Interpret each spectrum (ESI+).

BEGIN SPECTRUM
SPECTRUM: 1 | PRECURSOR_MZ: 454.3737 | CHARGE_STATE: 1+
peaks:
437.3471[14] C23H49O7+
283.1750[8] C12H27O7+
243.2319[5] C15H31O2+
239.1490[3]
177.1121[11] C8H17O4+
133.0859[41] C6H13O3+
117.0909[3]
99.1167[3]
97.1011[3]
91.0542[15] C7H7+
89.0597[100] C4H9O2+
87.0441[3]
85.1013[23] C6H13+
END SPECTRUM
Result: Tentatively CCCCCCCCCCCOCCOCCOCCOCCOCCOCCO or a related isomer (C23H48O7, [M+NH4]+). Class: Organooxygen compounds. Estimated probability 0.66. Observed at 374 s.
Chance of each structure for C23H48O7 [M+NH4]+: 66% CCCCCCCCCCCOCCOCCOCCOCCOCCOCCO | 34% something else

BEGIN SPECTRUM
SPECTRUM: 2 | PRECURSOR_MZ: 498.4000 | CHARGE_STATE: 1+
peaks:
481.3734[14] C25H53O8+
327.2013[7] C14H31O8+
287.2578[4]
283.1749[5] C12H27O7+
243.2319[5] C15H31O2+
221.1379[2]
199.2057[2]
177.1121[14] C8H17O4+
155.1794[2]
133.0859[45] C6H13O3+
117.0910[4]
99.1168[3]
97.1013[3]
89.0598[100] C4H9O2+
87.0441[4]
85.1013[26] C6H13+
83.0856[2]
END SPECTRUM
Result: Tentatively CCCCCCCCCCCOCCOCCOCCOCCOCCOCCOCCO or a related isomer (C25H52O8, [M+NH4]+). Estimated probability 0.56. Observed at 373 s.
Chance of each structure for C25H52O8 [M+NH4]+: 56% CCCCCCCCCCCOCCOCCOCCOCCOCCOCCOCCO | 44% something else

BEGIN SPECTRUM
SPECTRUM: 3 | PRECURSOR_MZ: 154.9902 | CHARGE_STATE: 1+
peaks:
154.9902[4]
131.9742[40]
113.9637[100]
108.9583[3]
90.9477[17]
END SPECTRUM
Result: Reads as inorganic or metal-containing ion. Estimated probability 0.80. Observed at 364 s.

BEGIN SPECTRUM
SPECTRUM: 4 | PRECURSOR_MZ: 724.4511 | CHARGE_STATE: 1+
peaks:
644.4937[23]
627.4677[22] C32H67O11+
459.2780[4]
301.2724[4]
257.2474[7] C16H33O2+
221.1382[2]
177.1122[17] C8H17O4+
133.0859[51] C6H13O3+
131.0702[2]
117.0909[8] C6H13O2+
111.1168[3]
99.1168[2]
97.1011[4]
89.0597[100] C4H9O2+
87.0442[8] C4H7O2+
85.1012[17] C6H13+
83.0856[2]
END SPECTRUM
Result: Tentatively CCCCCCCCCCCCOCCOCCOCCOCCOCCOCCOCCOCCOCCOCCOS(=O)(=O)O or a related isomer (C32H66O14S, [M+NH4]+). Estimated probability 0.66. Observed at 371 s.
Chance of each structure for C32H66O14S [M+NH4]+: 66% CCCCCCCCCCCCOCCOCCOCCOCCOCCOCCOCCOCCOCCOCCOS(=O)(=O)O | 34% something else

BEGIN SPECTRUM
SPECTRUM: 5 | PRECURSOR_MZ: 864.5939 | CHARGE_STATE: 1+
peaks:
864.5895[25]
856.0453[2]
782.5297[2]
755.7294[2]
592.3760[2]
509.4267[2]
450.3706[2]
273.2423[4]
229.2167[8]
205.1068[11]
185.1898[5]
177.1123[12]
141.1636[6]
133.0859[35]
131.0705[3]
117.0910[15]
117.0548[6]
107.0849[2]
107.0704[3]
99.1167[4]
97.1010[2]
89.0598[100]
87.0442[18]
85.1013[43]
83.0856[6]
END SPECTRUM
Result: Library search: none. No confident formula. Low-mass fragments fit 141.1636 C10H21+, 133.0859 C6H13O3+, 117.0910 C6H13O2+, 117.0548 C5H9O3+, 89.0598 C4H9O2+, 87.0442 C4H7O2+, 85.1013 C6H13+, 83.0856 C6H11+. Possible markers: 133.0859 (polyethylene glycol unit), 89.0598 (polyethylene glycol unit). Observed at 373 s.

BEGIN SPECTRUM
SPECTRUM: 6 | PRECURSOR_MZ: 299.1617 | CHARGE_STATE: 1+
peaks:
299.1626[40] precursor
241.1590[2]
199.0729[100] C6H16O5P+ (*OP(=O)(O)OCCOCCCC)
145.1007[4]
143.0104[21] C2H8O5P+
124.9997[9] C2H6O4P+
119.0852[2]
109.1007[3]
101.0961[59] C6H13O+ (*CCOCCCC)
98.9842[32] H4O4P+
95.0857[5] C7H11+
83.0857[36] C6H11+
81.0701[4]
END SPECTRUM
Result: [M+H]+ of C12H27O6P, probably Bis(2-butoxyethyl) hydrogen phosphate, CCCCOCCOP(=O)(O)OCCOCCCC. Class: Organic phosphoric acids and derivatives. Estimated probability 0.79. Observed at 368 s.
Chance of each structure for C12H27O6P [M+H]+: 79% Bis(2-butoxyethyl) hydrogen phosphate, CCCCOCCOP(=O)(O)OCCOCCCC | 21% something else

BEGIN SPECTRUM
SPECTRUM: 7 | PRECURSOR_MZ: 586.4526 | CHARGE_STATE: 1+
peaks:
586.4519[2] precursor
569.4258[7] C29H61O10+
415.2528[3]
371.2272[3]
287.2584[3]
243.2318[6] C15H31O2+
221.1388[2]
177.1122[14] C8H17O4+
155.1792[2]
133.0859[45] C6H13O3+
117.0910[5] C6H13O2+
99.1169[4]
97.1012[3]
89.0598[100] C4H9O2+
87.0442[7] C4H7O2+
85.1013[24] C6H13+
83.0857[2]
END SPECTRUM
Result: Likely CCCCCCCCCCCOCCOCCOCCOCCOCCOCCOCCOCCOCCO or a close isomer (C29H60O10, [M+NH4]+). Class: Organooxygen compounds. Estimated probability 0.70. Observed at 372 s.
Chance of each structure for C29H60O10 [M+NH4]+: 70% CCCCCCCCCCCOCCOCCOCCOCCOCCOCCOCCOCCOCCO | 30% something else

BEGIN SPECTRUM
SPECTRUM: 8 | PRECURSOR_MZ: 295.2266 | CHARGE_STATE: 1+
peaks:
277.2162[100] C18H29O2+
249.2213[9] C17H29O+
241.1952[11] C18H25+
171.1165[11]
163.1480[9] C12H19+
161.1325[27] C12H17+
151.1117[59] C10H15O+
149.1325[13] C11H17+
147.1168[23] C11H15+
135.1167[14] C10H15+
133.1011[30] C10H13+
125.0961[15] C8H13O+
121.1011[17] C9H13+
119.0855[17] C9H11+
109.1012[20] C8H13+
109.0648[13] C7H9O+
107.0855[42] C8H11+
105.0699[30] C8H9+
97.1012[11] C7H13+
95.0855[26] C7H11+
95.0491[50] C6H7O+
93.0699[58] C7H9+
91.0542[22] C7H7+
83.0856[13] C6H11+
83.0493[17] C5H7O+
81.0700[44] C6H9+
81.0336[36] C5H5O+
79.0544[33] C6H7+
END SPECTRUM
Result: Likely formula C18H30O3 ([M+H]+, ion C18H31O3+). Class: Fatty Acyls. Estimated probability 0.97. Observed at 371 s.

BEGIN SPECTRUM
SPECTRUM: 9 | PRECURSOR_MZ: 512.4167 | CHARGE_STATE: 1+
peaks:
495.3902[14] C26H55O8+
327.2014[12] C14H31O8+
301.2736[3]
283.1749[4]
239.1485[2]
221.1382[3]
177.1121[14] C8H17O4+
133.0859[54] C6H13O3+
131.0701[3]
117.0908[4]
111.1168[3]
103.0753[3]
103.0390[17] C4H7O3+
99.1169[4]
97.1013[4] C7H13+
89.0598[100] C4H9O2+
87.0441[8] C4H7O2+
85.1013[25] C6H13+
83.0858[2]
END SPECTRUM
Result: Likely Dodecylheptaglycol, CCCCCCCCCCCCOCCOCCOCCOCCOCCOCCOCCO or a close isomer (C26H54O8, [M+NH4]+). Estimated probability 0.70. Observed at 374 s.
Chance of each structure for C26H54O8 [M+NH4]+: 70% Dodecylheptaglycol, CCCCCCCCCCCCOCCOCCOCCOCCOCCOCCOCCO | 30% something else

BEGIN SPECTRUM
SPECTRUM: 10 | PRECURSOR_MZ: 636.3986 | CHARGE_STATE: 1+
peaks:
556.4418[15]
539.4151[29] C28H59O9+
371.2281[5] C16H35O9+
301.2735[5] C18H37O3+
257.2473[5] C16H33O2+
177.1121[13] C8H17O4+
133.0859[44] C6H13O3+
117.0910[5] C6H13O2+
111.1170[3]
99.1166[2]
97.1011[3]
89.0598[100] C4H9O2+
87.0442[6] C4H7O2+
85.1013[17] C6H13+
END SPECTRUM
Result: Likely CCCCCCCCCCCCOCCOCCOCCOCCOCCOCCOCCOCCOS(=O)(=O)O or a close isomer (C28H58O12S, [M+NH4]+). Estimated probability 0.72. Observed at 369 s.
Chance of each structure for C28H58O12S [M+NH4]+: 72% CCCCCCCCCCCCOCCOCCOCCOCCOCCOCCOCCOCCOS(=O)(=O)O | 28% something else

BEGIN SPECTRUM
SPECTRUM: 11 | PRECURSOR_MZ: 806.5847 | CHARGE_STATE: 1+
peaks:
806.5862[3] precursor
243.2318[3]
221.1384[2]
177.1121[13] C8H17O4+
133.0859[44] C6H13O3+
131.0703[4]
117.0910[6] C6H13O2+
107.0703[2]
99.1168[3]
97.1012[2]
89.0598[100] C4H9O2+
87.0441[16] C4H7O2+
85.1013[29] C6H13+
END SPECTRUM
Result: Likely formula C39H80O15 ([M+NH4]+, ion C39H84NO15+). Estimated probability 0.72. Observed at 368 s.
Chance of each structure for C39H80O15 [M+NH4]+: 30% CCCCCCCCCCCOCCOCCOCCOCCOCCOCCOCCOCCOCCOCCOCCOCCOCCOCCO | 70% something else

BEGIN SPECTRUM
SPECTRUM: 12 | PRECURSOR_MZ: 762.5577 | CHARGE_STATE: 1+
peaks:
762.5576[3] precursor
287.2583[2]
243.2322[3]
177.1122[11] C8H17O4+
133.0859[41] C6H13O3+
131.0702[3]
117.0910[8] C6H13O2+
99.1167[3]
97.1012[3]
89.0598[100] C4H9O2+
87.0441[14] C4H7O2+
85.1013[26] C6H13+
END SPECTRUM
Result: Best ion formula, uncertain: C37H80NO14+. Estimated probability 0.60. Observed at 369 s.
Chance of each structure for C37H76O14 [M+NH4]+: 12% CCCCCCCCCCOCC(C)OCCOCCOCCOCCOCCOCCOCCOCCOCCOCCOCCOCCO (in silico) | 3% CCCCCCCCCCCOCCOCCOCCOCCOCCOCCOCCOCCOCCOCCOCCOCCOCCO | 85% something else

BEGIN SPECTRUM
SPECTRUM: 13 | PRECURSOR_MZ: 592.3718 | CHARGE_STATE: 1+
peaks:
512.4162[14]
495.3894[42] C26H55O8+
327.2019[8] C14H31O8+
301.2740[6] C18H37O3+
257.2472[7] C16H33O2+
177.1121[14] C8H17O4+
133.0859[51] C6H13O3+
117.0910[4] C6H13O2+
111.1170[2]
107.0702[2]
99.1168[3]
97.1011[5] C7H13+
89.0598[100] C4H9O2+
87.0441[3]
85.1013[17] C6H13+
83.0856[2]
END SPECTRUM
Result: Tentatively CCCCCCCCCCCCOCCOCCOCCOCCOCCOCCOCCOS(=O)(=O)O or a related isomer (C26H54O11S, [M+NH4]+). Estimated probability 0.57. Observed at 367 s.
Chance of each structure for C26H54O11S [M+NH4]+: 57% CCCCCCCCCCCCOCCOCCOCCOCCOCCOCCOCCOS(=O)(=O)O | 43% something else

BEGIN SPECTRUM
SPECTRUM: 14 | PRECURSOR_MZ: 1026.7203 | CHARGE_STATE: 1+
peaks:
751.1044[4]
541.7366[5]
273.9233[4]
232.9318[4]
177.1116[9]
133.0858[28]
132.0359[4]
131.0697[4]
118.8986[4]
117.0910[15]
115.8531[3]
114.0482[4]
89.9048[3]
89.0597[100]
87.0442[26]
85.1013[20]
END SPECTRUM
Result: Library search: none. No confident formula. Low-mass fragments fit 133.0858 C6H13O3+, 117.0910 C6H13O2+, 89.0597 C4H9O2+, 87.0442 C4H7O2+, 85.1013 C6H13+. Possible markers: 133.0858 (polyethylene glycol unit), 89.0597 (polyethylene glycol unit). Observed at 365 s.

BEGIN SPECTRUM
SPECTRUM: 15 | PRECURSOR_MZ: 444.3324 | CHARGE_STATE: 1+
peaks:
444.3300[2] precursor
427.3053[31] C24H43O6+
398.1742[5]
380.1628[4]
321.2423[2]
315.1801[100] C16H27O6+ (*c1ccc(OCCOCCOCCOCCOCCO)cc1)
298.1906[4]
277.2163[22]
271.1543[4]
233.1899[22] C16H25O+ (*CCOc1ccc(C(C)(C)CC(C)(C)C)cc1)
227.1284[5] C12H19O4+
209.1170[19] C12H17O3+
177.1123[7]
165.0910[50] C10H13O2+
163.1113[3]
149.0963[3]
147.0805[12] C10H11O+
135.0800[2]
133.0859[49]
121.0648[80] C8H9O+
119.0853[2]
119.0489[3]
113.9639[3]
95.0489[3]
93.0698[10] C7H9+
91.0542[2]
89.0598[76]
87.0441[5] C4H7O2+
END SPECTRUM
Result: [M+NH4]+ of C24H42O6, probably CC(C)(C)CC(C)(C)c1ccc(OCCOCCOCCOCCOCCO)cc1. Estimated probability 0.76. Observed at 363 s.
Chance of each structure for C24H42O6 [M+NH4]+: 76% CC(C)(C)CC(C)(C)c1ccc(OCCOCCOCCOCCOCCO)cc1 | 24% something else

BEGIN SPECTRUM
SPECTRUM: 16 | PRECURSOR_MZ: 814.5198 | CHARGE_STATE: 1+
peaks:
808.2127[3]
685.4016[3]
482.8366[3]
478.3899[2]
421.2319[2]
399.2506[100] C18H40O7P+
299.1617[75] C12H28O6P+ (*OP(=O)(OCCOCCCC)OCCOCCCC)
299.1266[3]
292.2905[2]
243.1006[2]
199.0729[69] C6H16O5P+
143.0102[12] C2H8O5P+
119.0836[2]
101.0961[19] C6H13O+ (*CCOCCCC)
98.9844[6] H4O4P+
83.0857[13] C6H11+
END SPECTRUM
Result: [2M+NH4]+ of C18H39O7P, probably Tri(butoxyethyl)phosphate, CCCCOCCOP(=O)(OCCOCCCC)OCCOCCCC. Class: Organic phosphoric acids and derivatives. This ion alone may not settle the call. Estimated probability 0.85. Observed at 367 s.

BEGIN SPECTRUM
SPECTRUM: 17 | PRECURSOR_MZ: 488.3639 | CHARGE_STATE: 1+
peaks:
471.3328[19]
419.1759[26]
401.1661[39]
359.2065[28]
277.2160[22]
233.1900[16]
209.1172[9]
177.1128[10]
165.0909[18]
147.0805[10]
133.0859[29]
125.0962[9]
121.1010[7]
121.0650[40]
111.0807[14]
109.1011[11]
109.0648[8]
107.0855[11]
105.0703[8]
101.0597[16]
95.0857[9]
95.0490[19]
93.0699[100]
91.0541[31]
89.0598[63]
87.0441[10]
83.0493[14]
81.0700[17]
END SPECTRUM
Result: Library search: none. No confident formula. Low-mass fragments fit 133.0859 C6H13O3+, 125.0962 C8H13O+, 121.1010 C9H13+, 121.0650 C8H9O+, 111.0807 C7H11O+, 109.1011 C8H13+, 109.0648 C7H9O+, 107.0855 C8H11+, 105.0703 C8H9+, 101.0597 C5H9O2+, 95.0857 C7H11+, 95.0490 C6H7O+, 93.0699 C7H9+, 91.0541 C7H7+, 89.0598 C4H9O2+, 87.0441 C4H7O2+, 83.0493 C5H7O+, 81.0700 C6H9+. Possible markers: 133.0859 (polyethylene glycol unit), 91.0541 (benzyl or tropylium), 89.0598 (polyethylene glycol unit). Observed at 364 s.

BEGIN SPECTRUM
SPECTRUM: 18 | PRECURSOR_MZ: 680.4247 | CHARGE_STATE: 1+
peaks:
600.4677[22]
583.4420[24] C30H63O10+
415.2538[4] C18H39O10+
301.2741[4] C18H37O3+
257.2474[7] C16H33O2+
221.1379[3]
177.1123[14] C8H17O4+
133.0859[45] C6H13O3+
117.0910[7] C6H13O2+
107.0703[2]
99.1169[2]
97.1011[4]
89.0598[100] C4H9O2+
87.0442[8] C4H7O2+
85.1013[17] C6H13+
END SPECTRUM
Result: Tentatively CCCCCCCCCCCCOCCOCCOCCOCCOCCOCCOCCOCCOCCOS(=O)(=O)O or a related isomer (C30H62O13S, [M+NH4]+). Estimated probability 0.58. Observed at 371 s.
Chance of each structure for C30H62O13S [M+NH4]+: 58% CCCCCCCCCCCCOCCOCCOCCOCCOCCOCCOCCOCCOCCOS(=O)(=O)O | 42% something else

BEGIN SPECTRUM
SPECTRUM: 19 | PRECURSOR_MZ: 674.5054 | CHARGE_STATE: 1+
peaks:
674.5065[3] precursor
657.4781[3]
287.2588[2]
243.2318[4]
221.1382[2]
177.1122[12] C8H17O4+
133.0859[42] C6H13O3+
131.0704[2]
117.0910[7] C6H13O2+
99.1168[3]
97.1012[3]
89.0598[100] C4H9O2+
87.0441[10] C4H7O2+
85.1013[25] C6H13+
END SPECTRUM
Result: Tentatively CCCCCCCCCCCOCCOCCOCCOCCOCCOCCOCCOCCOCCOCCOCCO or a related isomer (C33H68O12, [M+NH4]+). Estimated probability 0.62. Observed at 370 s.
Chance of each structure for C33H68O12 [M+NH4]+: 62% CCCCCCCCCCCOCCOCCOCCOCCOCCOCCOCCOCCOCCOCCOCCO | 38% something else

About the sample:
Organism listed for the study: Homo sapiens
MS platform: Q Exactive
Study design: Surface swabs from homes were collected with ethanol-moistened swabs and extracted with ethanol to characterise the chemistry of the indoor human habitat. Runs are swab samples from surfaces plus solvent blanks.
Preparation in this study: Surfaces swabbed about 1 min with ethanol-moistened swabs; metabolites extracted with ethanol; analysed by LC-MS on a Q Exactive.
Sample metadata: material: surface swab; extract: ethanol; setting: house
Study: Homechem LCMS data
